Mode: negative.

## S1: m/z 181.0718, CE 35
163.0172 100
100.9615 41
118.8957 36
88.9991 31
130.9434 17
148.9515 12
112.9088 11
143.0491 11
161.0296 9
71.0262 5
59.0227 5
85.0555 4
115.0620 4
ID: Best ion formula, uncertain: C6H13O6-. Much of the strong signal is not assigned to this ion. Eluted at 65.7 min.

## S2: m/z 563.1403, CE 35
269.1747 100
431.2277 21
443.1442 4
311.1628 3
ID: Ion formula C26H27O14-; adduct and structure open. This scan alone may not settle the call. Eluted at 65.7 min.

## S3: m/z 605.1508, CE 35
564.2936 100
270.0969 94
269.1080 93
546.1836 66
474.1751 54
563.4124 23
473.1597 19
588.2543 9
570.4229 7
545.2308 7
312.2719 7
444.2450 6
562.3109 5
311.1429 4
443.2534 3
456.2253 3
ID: Best ion formula, uncertain: C28H29O15-. This scan alone may not settle the call. Much of the strong signal is not assigned to this ion. Eluted at 64.0 min.

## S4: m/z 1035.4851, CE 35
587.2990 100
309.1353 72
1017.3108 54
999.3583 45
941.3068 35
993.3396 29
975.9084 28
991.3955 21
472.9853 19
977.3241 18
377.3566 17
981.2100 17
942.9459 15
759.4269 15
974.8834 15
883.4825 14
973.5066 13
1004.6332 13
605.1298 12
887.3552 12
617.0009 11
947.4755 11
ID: Best ion formula, uncertain: C49H81O19P2-. Much of the strong signal is not assigned to this ion. Eluted at 66.1 min.

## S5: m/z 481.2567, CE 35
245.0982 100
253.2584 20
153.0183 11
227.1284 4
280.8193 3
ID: Likely the lipid LPG 16:1 (C22H43O9P, [M-H]-). This scan alone may not settle the call. (p = 0.89). Eluted at 65.6 min.
Assigned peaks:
  m/z 245.0982 C18H13O-
  m/z 227.1284 C12H19O4-

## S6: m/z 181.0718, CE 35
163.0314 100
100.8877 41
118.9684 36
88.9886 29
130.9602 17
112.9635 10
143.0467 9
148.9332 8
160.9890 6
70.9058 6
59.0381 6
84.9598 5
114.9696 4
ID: Best ion formula, uncertain: C6H13O6-. Much of the strong signal is not assigned to this ion. The spectrum may be mixed. Eluted at 65.1 min.

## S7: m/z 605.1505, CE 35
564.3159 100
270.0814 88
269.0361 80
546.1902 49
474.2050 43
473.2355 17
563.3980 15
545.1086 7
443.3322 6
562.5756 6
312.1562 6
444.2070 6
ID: Best ion formula, uncertain: C28H29O15-. This scan alone may not settle the call. Much of the strong signal is not assigned to this ion. Eluted at 64.5 min.

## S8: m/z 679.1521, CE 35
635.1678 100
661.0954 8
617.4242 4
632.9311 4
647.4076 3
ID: Best ion formula, uncertain: C30H31O18-. This scan alone may not settle the call. Eluted at 64.7 min.

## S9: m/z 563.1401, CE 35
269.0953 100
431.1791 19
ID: Ion formula C26H27O14-; adduct and structure open. This scan alone may not settle the call. Eluted at 64.5 min.

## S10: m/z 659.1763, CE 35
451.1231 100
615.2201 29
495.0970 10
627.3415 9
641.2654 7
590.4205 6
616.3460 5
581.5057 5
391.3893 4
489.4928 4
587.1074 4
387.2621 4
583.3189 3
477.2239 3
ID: Formula candidates: C27H35N2O15S- (39% of fragment height). Eluted at 64.9 min.

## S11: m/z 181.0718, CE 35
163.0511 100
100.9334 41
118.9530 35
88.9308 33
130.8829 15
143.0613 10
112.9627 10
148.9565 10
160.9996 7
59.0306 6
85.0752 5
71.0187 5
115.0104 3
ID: Best ion formula, uncertain: C6H13O6-. Much of the strong signal is not assigned to this ion. The spectrum may be mixed. Eluted at 64.5 min.

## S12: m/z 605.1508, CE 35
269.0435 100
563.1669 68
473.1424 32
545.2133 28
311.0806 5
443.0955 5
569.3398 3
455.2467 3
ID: Best ion formula, uncertain: C28H29O15-. This scan alone may not settle the call. Eluted at 65.4 min.

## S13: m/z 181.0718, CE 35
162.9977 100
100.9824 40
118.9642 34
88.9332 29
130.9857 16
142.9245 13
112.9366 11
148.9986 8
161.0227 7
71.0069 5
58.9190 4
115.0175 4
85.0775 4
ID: Best ion formula, uncertain: C6H13O6-. This scan alone may not settle the call. Much of the strong signal is not assigned to this ion. The spectrum may be mixed. Eluted at 66.2 min.

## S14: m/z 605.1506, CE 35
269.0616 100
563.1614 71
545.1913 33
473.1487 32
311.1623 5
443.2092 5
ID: Best ion formula, uncertain: C28H29O15-. This scan alone may not settle the call. Eluted at 64.8 min.

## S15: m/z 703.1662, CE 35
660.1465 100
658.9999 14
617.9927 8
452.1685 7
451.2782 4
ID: Formula candidates: C36H31O15- (54% of fragment height). Eluted at 64.2 min.

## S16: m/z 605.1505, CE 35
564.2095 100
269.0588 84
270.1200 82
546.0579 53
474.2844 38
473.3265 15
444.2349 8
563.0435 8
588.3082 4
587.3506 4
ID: Best ion formula, uncertain: C28H29O15-. This scan alone may not settle the call. Much of the strong signal is not assigned to this ion. Eluted at 65.1 min.

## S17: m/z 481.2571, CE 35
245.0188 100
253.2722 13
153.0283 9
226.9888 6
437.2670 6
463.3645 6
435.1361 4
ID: Ion formula C22H42O9P-; adduct and structure open. This scan alone may not settle the call. Much of the strong signal is not assigned to this ion. Eluted at 64.8 min.

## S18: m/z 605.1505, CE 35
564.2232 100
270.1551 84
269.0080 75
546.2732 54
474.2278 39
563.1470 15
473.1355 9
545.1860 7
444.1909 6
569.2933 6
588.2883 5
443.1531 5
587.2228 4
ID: Best ion formula, uncertain: C28H29O15-. This scan alone may not settle the call. Much of the strong signal is not assigned to this ion. Eluted at 65.1 min.

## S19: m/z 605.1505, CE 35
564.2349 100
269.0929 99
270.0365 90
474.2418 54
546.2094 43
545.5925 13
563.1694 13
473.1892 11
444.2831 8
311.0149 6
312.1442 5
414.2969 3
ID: Best ion formula, uncertain: C28H29O15-. This scan alone may not settle the call. Much of the strong signal is not assigned to this ion. Eluted at 64.5 min.

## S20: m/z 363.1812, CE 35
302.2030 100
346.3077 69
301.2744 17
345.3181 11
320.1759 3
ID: Best ion formula, uncertain: C20H27O6-. This scan alone may not settle the call. Much of the strong signal is not assigned to this ion. Eluted at 65.1 min.

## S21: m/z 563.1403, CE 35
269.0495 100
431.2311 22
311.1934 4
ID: Ion formula C26H27O14-; adduct and structure open. This scan alone may not settle the call. Eluted at 65.1 min.

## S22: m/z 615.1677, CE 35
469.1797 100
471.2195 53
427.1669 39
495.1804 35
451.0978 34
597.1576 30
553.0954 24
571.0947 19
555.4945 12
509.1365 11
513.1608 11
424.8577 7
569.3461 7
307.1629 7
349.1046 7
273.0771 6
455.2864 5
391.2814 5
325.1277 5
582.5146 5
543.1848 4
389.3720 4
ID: Losses from the precursor: H2O to 597.1576. Formula candidates: C26H30ClF2N4O9- (76% of fragment height); C31H33Cl2N2O7- (73% of fragment height). Top candidate: [M-H]- of C26H31ClF2N4O9. Under C26H30ClF2N4O9-: main product ions: 597.1576 C26H28ClF2N4O8-, 553.0954 C23H20ClF2N4O8-, 543.1848 C24H30ClF2N4O6-. Eluted at 64.7 min.

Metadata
Listed for the study as a whole: Petroselinum crispum, blank sample
Instrument: LTQ-FT (Thermo Fisher Scientific)
This injection: treatment: greenhouse grown, 15N labeled; tissue: shoot; cultivar: Paramount; organism: Petroselinum crispum
Project: LC-MS analysis of parsley
